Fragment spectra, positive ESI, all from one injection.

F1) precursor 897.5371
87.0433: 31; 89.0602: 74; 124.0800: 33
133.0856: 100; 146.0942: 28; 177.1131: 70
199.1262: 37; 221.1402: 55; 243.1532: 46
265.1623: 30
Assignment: Low-mass fragments fit 89.0602 C4H9O2+, 87.0433 C4H7O2+. Formula: undetermined. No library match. Elutes at 260 s.

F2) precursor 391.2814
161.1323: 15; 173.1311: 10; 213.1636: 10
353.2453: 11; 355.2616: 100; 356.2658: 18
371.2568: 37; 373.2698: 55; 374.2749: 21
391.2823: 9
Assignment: Mass differences fit H2O to 373.2698, 2 H2O to 355.2616. Fragment formulas: 373.2698 C22H38NaO3+, 213.1636 C16H21+, 161.1323 C12H17+. Best ion formula, uncertain: C22H40NaO4+. Elutes at 272 s.

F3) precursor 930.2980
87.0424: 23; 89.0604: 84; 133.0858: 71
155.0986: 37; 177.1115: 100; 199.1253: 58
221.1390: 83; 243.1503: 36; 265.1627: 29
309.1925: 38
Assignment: Low-mass fragments fit 89.0604 C4H9O2+. Formula: undetermined. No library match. Elutes at 260 s.

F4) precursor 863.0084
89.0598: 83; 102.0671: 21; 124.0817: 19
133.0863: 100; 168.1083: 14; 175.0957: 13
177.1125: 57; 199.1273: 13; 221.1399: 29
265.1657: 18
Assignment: Low-mass fragments fit 89.0598 C4H9O2+. Formula: undetermined. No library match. Elutes at 258 s.

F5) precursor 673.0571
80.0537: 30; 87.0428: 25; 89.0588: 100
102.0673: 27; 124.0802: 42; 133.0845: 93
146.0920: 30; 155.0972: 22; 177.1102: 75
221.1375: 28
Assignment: Low-mass fragments fit 89.0588 C4H9O2+, 87.0428 C4H7O2+. Formula: undetermined. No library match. Elutes at 264 s.

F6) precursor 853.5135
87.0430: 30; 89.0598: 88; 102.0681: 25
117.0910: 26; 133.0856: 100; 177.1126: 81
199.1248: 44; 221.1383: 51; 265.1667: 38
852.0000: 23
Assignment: Low-mass fragments fit 89.0598 C4H9O2+, 87.0430 C4H7O2+. Formula: undetermined. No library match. Elutes at 257 s.

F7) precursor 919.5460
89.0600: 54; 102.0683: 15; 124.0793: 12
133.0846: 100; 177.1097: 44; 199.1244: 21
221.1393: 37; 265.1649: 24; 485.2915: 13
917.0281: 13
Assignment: Low-mass fragments fit 89.0600 C4H9O2+. Formula: undetermined. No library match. Elutes at 261 s.

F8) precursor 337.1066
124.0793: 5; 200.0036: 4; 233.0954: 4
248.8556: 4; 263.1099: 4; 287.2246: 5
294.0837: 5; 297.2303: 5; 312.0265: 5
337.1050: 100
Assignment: Composition C18H18NaO5+; not identified further. This ion alone may not settle the call. Elutes at 285 s.

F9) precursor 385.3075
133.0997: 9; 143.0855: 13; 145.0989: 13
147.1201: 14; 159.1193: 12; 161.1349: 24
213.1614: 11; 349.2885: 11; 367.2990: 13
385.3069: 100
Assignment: Best ion formula, uncertain: C26H41O2+. This scan alone may not settle the call. Elutes at 267 s.

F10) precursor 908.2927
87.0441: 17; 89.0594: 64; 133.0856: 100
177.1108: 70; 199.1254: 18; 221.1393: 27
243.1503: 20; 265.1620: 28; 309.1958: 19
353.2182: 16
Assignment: Low-mass fragments fit 89.0594 C4H9O2+, 87.0441 C4H7O2+. Formula: undetermined. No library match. Elutes at 260 s.

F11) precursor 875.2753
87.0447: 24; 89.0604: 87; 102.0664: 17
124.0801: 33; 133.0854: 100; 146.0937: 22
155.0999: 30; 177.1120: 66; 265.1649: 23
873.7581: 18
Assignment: Low-mass fragments fit 89.0604 C4H9O2+, 87.0447 C4H7O2+. Formula: undetermined. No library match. Elutes at 258 s.

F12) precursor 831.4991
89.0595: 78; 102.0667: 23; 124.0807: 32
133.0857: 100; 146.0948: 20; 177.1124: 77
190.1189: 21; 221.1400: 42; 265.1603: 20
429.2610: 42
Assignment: Low-mass fragments fit 89.0595 C4H9O2+. Formula: undetermined. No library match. Elutes at 257 s.

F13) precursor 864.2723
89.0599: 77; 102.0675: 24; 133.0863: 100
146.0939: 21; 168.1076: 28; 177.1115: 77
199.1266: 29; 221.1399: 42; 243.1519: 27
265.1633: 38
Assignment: Low-mass fragments fit 89.0599 C4H9O2+. Formula: undetermined. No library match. Elutes at 258 s.

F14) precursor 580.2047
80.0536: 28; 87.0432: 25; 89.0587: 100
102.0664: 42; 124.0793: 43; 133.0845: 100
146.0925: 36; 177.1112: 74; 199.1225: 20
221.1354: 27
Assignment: Low-mass fragments fit 89.0587 C4H9O2+, 87.0432 C4H7O2+. Formula: undetermined. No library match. Elutes at 264 s.

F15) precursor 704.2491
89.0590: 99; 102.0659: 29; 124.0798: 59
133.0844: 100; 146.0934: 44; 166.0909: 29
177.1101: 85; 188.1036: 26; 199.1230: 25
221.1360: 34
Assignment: Low-mass fragments fit 89.0590 C4H9O2+. Formula: undetermined. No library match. Elutes at 264 s.

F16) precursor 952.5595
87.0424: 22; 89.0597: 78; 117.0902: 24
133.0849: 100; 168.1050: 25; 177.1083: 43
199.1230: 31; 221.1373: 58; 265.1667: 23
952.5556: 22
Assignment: Main product ions: 221.1373 C10H21O5+, 133.0849 C6H13O3+, 117.0902 C6H13O2+, 89.0597 C4H9O2+. Best ion formula, uncertain: C50H82NO16+. Elutes at 262 s.

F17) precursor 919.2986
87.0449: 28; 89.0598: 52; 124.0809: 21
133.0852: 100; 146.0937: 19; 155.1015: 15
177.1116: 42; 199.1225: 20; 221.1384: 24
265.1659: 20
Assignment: Low-mass fragments fit 89.0598 C4H9O2+, 87.0449 C4H7O2+. Formula: undetermined. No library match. Elutes at 260 s.

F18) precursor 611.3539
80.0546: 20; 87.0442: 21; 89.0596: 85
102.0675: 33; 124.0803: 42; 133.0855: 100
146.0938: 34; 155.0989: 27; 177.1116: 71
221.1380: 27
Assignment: Low-mass fragments fit 89.0596 C4H9O2+, 87.0442 C4H7O2+. Formula: undetermined. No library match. Elutes at 260 s.

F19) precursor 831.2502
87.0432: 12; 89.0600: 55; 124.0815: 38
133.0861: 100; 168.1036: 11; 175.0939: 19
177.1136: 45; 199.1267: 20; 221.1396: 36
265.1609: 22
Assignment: Low-mass fragments fit 89.0600 C4H9O2+, 87.0432 C4H7O2+. Formula: undetermined. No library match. Elutes at 257 s.

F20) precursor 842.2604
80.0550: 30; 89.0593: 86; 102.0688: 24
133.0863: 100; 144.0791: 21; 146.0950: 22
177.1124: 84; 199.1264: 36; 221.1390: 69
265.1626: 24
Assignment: Low-mass fragments fit 89.0593 C4H9O2+. Formula: undetermined. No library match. Elutes at 257 s.

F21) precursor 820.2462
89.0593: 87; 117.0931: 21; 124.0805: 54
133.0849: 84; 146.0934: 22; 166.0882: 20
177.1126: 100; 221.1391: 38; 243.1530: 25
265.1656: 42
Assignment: Low-mass fragments fit 89.0593 C4H9O2+. Formula: undetermined. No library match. Elutes at 257 s.

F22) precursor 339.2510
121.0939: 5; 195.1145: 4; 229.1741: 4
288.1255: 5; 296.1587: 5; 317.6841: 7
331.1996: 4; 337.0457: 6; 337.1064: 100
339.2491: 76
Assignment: Best ion formula, uncertain: C18H36NaO4+. This scan alone may not settle the call. Elutes at 284 s.

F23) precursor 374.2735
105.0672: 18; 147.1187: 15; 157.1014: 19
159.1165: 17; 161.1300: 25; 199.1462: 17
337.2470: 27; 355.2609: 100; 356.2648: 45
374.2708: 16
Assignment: Low-mass fragments fit 159.1165 C12H15+, 157.1014 C12H13+. Formula: undetermined. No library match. Elutes at 266 s.

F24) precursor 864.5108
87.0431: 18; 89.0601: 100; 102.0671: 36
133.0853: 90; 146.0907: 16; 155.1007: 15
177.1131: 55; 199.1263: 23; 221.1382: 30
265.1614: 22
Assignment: Low-mass fragments fit 89.0601 C4H9O2+, 87.0431 C4H7O2+. Formula: undetermined. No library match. Elutes at 258 s.

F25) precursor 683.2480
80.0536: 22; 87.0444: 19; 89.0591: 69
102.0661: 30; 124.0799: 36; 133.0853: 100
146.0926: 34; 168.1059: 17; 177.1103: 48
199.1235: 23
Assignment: Low-mass fragments fit 89.0591 C4H9O2+, 87.0444 C4H7O2+. Formula: undetermined. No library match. Elutes at 265 s.

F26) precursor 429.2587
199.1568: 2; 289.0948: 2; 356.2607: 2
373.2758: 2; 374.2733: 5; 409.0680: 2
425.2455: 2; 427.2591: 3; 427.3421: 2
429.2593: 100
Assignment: Best ion formula, uncertain: C24H38NaO5+. This scan alone may not settle the call. Elutes at 271 s.

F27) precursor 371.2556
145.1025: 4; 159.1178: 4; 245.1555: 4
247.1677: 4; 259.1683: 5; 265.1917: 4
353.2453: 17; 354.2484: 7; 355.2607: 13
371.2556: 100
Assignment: Mass differences fit H2O to 353.2453. Peaks explained: 353.2453 C24H33O2+, 259.1683 C17H23O2+, 159.1178 C12H15+, 145.1025 C11H13+. C24H35O3+; most likely C24H38O5 as [M+H-2H2O]+. No structure assigned. Likely class: Steroids and steroid derivatives. Elutes at 271 s.

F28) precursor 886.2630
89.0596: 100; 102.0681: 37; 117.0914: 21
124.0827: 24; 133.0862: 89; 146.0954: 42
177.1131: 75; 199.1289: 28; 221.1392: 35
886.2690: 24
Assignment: Low-mass fragments fit 89.0596 C4H9O2+. Formula: undetermined. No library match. Elutes at 258 s.

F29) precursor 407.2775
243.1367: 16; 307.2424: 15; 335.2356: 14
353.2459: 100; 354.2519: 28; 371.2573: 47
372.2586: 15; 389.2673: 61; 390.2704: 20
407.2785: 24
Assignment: Mass differences fit H2O to 389.2673, 2 H2O to 371.2573, 3 H2O to 353.2459. Assigned ions: 389.2673 C24H37O4+, 371.2573 C24H35O3+, 353.2459 C24H33O2+. [M+H]+ of C24H38O5; best candidate, uncertain: 3-alpha-7-beta-12-keto, CC(CCC(=O)O)C1CCC2C3C(O)CC4CC(O)CCC4(C)C3CC(=O)C12C. Likely class: Steroids and steroid derivatives. Elutes at 256 s.
Chance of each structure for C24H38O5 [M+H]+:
- 3-alpha-7-beta-12-keto, CC(CCC(=O)O)C1CCC2C3C(O)CC4CC(O)CCC4(C)C3CC(=O)C12C, p=57%
- 3alpha,12beta-Dihydroxy-11-oxo-5beta-cholan-24-oic Acid, CC(CCC(=O)O)C1CCC2C3CCC4CC(O)CCC4(C)C3C(=O)C(O)C12C, p=5%
- CC(CCC(=O)O)C1CC(=O)C2C3CCC4CC(O)CCC4(C)C3CC(O)C12C, p=4%
- none of these, p=34%

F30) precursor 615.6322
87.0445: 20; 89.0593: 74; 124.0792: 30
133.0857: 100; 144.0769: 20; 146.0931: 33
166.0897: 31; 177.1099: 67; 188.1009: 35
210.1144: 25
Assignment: Low-mass fragments fit 89.0593 C4H9O2+, 87.0445 C4H7O2+. Formula: undetermined. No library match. Elutes at 264 s.

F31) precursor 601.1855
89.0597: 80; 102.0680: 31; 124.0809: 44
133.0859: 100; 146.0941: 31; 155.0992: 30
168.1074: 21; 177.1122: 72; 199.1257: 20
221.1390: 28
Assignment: Low-mass fragments fit 89.0597 C4H9O2+. Formula: undetermined. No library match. Elutes at 259 s.

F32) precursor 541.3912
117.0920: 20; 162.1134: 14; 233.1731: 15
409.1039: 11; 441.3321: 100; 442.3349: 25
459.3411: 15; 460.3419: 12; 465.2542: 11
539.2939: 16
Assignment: Best ion formula, uncertain: C27H57O10+. This scan alone may not settle the call. Much of the strong signal is not assigned to this ion. Elutes at 276 s.

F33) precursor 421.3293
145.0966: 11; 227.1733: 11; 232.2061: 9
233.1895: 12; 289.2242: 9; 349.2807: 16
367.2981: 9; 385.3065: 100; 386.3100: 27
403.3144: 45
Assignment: Mass differences fit 2 H2O to 385.3065. Assigned ions: 367.2981 C26H39O+, 233.1895 C16H25O+. Best ion formula, uncertain: C26H45O4+. Elutes at 268 s.

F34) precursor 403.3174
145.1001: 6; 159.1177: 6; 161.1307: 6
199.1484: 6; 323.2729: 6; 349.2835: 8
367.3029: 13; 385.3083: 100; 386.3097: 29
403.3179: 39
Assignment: Mass differences fit H2O to 385.3083. Best ion formula, uncertain: C26H43O3+. This scan alone may not settle the call. Elutes at 268 s.

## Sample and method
Source: Homo sapiens
Acquired on: impact
Study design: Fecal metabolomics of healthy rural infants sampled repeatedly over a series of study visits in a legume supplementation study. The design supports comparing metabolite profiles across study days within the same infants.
Sample metadata: material: feces; time: day 18; method: C18 reverse phase, ESI positive, Maxis Impact HD; extract: ethanol-water (9:1); clinical group: healthy
Study: Malawi Legume Study
